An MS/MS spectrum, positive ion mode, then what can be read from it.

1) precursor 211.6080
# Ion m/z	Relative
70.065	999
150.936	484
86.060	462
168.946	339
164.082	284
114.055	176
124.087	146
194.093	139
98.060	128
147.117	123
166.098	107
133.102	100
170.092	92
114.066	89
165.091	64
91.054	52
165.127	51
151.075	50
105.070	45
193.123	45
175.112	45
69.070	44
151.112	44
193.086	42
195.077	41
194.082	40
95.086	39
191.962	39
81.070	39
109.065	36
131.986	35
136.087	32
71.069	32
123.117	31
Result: Formula: undetermined. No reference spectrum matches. Eluted at 14.5 min. Collision energy 35.

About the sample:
Instrument: Thermo Orbitrap Exploris 480
Sample: run type: pooled QC; chromatography: Reversed phase; ACQUITY UPLC HSS C18 (100 x 2.1mm,1.8um); material: Urine; sample source: Solvent Mixture
Project: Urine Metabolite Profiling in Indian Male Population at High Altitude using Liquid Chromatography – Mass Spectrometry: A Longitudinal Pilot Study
